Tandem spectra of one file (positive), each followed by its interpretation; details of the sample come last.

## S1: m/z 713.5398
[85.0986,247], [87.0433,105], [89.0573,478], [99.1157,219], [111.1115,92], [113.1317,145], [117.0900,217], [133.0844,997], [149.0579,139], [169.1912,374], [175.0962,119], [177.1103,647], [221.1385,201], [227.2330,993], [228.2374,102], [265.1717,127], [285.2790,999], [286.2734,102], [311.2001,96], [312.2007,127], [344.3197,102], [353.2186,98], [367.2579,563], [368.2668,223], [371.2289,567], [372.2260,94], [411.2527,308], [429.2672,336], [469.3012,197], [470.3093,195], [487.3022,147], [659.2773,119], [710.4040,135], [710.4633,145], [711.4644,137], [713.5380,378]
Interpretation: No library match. No confident formula. Low-mass fragments fit 117.0900 C6H13O2+, 113.1317 C8H17+, 99.1157 C7H15+, 87.0433 C4H7O2+. Retention time: 10.3 min.

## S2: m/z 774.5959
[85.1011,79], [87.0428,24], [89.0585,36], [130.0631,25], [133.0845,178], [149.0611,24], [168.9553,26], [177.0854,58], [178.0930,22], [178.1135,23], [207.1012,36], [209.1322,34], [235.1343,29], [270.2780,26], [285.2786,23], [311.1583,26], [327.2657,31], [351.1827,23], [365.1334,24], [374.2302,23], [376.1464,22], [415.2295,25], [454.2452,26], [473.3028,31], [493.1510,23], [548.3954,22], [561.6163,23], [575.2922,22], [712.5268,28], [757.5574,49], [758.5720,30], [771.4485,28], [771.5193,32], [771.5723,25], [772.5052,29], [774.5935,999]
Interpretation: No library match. No confident formula. Low-mass fragments fit 89.0585 C4H9O2+, 87.0428 C4H7O2+, 85.1011 C6H13+. Often a marker: 89.0585 (polyethylene glycol unit); isomers are possible. Retention time: 10.2 min.

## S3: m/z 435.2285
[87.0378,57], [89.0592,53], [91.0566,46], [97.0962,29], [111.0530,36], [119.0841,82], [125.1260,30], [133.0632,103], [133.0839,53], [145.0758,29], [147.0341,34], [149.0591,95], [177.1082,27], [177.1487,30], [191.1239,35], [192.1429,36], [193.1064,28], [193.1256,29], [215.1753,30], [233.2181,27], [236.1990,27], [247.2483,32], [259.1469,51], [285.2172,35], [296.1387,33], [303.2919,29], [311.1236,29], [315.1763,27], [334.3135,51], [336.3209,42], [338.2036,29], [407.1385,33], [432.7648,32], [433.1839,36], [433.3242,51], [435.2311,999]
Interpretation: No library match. No confident formula. Low-mass fragments fit 119.0841 C9H11+, 89.0592 C4H9O2+. Often a marker: 89.0592 (polyethylene glycol unit); isomers are possible. Retention time: 10.1 min.

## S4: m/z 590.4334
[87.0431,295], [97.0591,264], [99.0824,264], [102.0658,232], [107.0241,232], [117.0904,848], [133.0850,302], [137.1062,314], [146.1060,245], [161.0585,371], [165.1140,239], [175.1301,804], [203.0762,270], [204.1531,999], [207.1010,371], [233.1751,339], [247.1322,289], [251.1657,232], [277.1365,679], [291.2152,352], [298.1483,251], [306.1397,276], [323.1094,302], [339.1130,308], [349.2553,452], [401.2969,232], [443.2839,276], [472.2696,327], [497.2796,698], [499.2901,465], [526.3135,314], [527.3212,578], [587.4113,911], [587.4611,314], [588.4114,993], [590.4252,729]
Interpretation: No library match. No confident formula. Low-mass fragments fit 137.1062 C8H13N2+, 133.0850 C6H13O3+, 117.0904 C6H13O2+, 87.0431 C4H7O2+. Often a marker: 133.0850 (polyethylene glycol unit); isomers are possible. Retention time: 10.2 min.

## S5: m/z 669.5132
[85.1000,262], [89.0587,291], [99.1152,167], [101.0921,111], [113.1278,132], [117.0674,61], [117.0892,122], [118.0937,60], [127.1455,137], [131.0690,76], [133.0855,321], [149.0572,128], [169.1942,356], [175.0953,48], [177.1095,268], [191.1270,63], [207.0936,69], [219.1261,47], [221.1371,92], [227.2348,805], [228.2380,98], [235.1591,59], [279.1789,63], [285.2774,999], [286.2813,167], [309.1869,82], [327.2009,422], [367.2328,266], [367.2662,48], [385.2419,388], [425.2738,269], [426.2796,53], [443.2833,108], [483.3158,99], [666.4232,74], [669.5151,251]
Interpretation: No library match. No confident formula. Low-mass fragments fit 169.1942 C12H25+, 133.0855 C6H13O3+, 89.0587 C4H9O2+, 85.1000 C6H13+. Often a marker: 133.0855 (polyethylene glycol unit), 89.0587 (polyethylene glycol unit); isomers are possible. Retention time: 10.3 min.

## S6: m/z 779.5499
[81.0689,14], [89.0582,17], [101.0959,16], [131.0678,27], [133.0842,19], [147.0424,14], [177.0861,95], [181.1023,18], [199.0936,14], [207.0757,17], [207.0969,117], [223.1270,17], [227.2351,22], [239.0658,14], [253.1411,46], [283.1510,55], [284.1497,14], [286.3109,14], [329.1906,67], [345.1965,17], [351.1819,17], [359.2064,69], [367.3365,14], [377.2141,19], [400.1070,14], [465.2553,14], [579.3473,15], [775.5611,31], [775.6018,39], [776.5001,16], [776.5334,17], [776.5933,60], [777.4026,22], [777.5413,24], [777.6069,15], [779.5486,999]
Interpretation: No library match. No confident formula. Low-mass fragments fit 101.0959 C6H13O+, 81.0689 C6H9+. Retention time: 10.2 min.

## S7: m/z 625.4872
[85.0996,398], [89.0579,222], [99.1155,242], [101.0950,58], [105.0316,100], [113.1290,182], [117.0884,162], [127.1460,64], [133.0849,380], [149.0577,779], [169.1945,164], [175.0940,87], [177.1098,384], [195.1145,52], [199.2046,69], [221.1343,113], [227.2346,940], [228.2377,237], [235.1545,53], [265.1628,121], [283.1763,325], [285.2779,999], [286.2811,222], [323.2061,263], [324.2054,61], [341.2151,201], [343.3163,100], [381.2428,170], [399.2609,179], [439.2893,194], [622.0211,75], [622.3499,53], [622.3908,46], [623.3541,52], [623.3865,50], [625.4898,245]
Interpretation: Tentatively CCCCCCCCCCCCOCC(C)OCC(C)OCC(C)OCCOCCOCCOCCOCCOCCO or a related isomer (C33H68O10, [M+H]+). Likely class: Organooxygen compounds. (p = 0.51). Retention time: 10.3 min.
Possible structures for C33H68O10 [M+H]+ (probability): CCCCCCCCCCCCOCC(C)OCC(C)OCC(C)OCCOCCOCCOCCOCCOCCO, p=0.37; none of these, p=0.63
Peak assignments: 625.4898 C33H69O10+ (precursor); 341.2151 C15H33O8+; 285.2779 C18H37O2+; 265.1628 C12H25O6+; 227.2346 C15H31O+; 199.2046 C13H27O+; 195.1145 C15H15+; 169.1945 C12H25+; 149.0577 C9H9O2+; 133.0849 C6H13O3+; 101.0950 C6H13O+; 99.1155 C7H15+; 85.0996 C6H13+

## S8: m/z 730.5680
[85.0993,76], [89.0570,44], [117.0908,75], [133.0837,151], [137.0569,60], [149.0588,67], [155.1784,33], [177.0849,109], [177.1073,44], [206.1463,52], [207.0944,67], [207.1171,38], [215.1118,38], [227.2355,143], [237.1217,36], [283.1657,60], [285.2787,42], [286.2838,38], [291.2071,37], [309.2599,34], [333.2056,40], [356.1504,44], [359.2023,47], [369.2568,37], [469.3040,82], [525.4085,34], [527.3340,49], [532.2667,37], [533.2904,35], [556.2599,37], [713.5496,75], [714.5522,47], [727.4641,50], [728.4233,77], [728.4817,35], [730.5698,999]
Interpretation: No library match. No confident formula. Low-mass fragments fit 155.1784 C11H23+, 117.0908 C6H13O2+. Retention time: 10.2 min.

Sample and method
Study organism: Sediment community
Mass spectrometer: maXis
Extract: ethyl acetate
Method: maXis
Material: sediment extract
Dataset: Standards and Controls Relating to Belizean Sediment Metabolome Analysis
